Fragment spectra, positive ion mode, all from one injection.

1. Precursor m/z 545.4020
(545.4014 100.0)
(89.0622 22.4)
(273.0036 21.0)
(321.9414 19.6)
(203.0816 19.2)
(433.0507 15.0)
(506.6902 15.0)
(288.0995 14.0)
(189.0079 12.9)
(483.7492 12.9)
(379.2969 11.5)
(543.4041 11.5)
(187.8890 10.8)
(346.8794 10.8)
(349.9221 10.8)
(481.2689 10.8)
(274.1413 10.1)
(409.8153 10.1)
Best ion formula, uncertain: C28H58NaO8+. Another ion of the same compound would help confirm this. Retention time: 456 s.

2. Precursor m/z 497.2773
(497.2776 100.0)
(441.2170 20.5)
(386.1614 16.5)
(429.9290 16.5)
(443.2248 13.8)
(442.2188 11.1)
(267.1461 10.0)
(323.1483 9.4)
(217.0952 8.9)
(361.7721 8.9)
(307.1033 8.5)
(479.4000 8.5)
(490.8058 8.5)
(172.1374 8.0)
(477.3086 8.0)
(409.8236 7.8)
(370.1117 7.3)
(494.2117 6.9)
Composition C28H43NaO4P+; not identified further. Another ion of the same compound would help confirm this. Retention time: 461 s.

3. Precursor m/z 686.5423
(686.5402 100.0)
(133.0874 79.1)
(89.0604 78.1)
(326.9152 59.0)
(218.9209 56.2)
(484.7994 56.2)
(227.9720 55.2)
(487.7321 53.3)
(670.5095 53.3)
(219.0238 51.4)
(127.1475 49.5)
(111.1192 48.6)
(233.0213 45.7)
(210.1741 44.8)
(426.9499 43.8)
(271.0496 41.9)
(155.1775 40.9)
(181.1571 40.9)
Unknown. Retention time: 471 s.

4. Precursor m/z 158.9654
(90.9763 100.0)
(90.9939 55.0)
Likely inorganic or metal-containing ion. A better scan would help confirm this. Confidence 0.56. Retention time: 584 s.

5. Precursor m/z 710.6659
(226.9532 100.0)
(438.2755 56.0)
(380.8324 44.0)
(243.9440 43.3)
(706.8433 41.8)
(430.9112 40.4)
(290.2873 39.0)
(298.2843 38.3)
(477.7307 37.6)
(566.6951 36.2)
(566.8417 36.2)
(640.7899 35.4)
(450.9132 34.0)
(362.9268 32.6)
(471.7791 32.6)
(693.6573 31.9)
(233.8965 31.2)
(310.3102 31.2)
Best ion formula, uncertain: C44H88NO5+. Some main peaks are unassigned, so the spectrum may be mixed. Retention time: 596 s.

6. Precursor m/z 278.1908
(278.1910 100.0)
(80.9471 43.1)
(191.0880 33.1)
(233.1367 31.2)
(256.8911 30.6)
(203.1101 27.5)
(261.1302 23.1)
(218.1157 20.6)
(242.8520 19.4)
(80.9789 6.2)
Best ion formula, uncertain: C20H24N+. A better scan would help confirm this. Retention time: 484 s.

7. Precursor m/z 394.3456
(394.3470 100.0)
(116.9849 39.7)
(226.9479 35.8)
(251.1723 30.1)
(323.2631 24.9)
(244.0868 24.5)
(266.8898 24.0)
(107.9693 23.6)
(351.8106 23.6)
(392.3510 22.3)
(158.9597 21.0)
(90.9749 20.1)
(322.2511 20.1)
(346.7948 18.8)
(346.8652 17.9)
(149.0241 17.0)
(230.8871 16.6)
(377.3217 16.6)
Best ion formula, uncertain: C28H44N+. A better scan would help confirm this. Some main peaks are unassigned, so the spectrum may be mixed. Retention time: 538 s.

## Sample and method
Study organism: Homo sapiens
Mass spectrometer: maXis
Preparation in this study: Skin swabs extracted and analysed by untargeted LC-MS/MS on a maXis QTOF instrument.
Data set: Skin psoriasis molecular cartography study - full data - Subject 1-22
Keywords: Skin, Psoriasis
MassIVE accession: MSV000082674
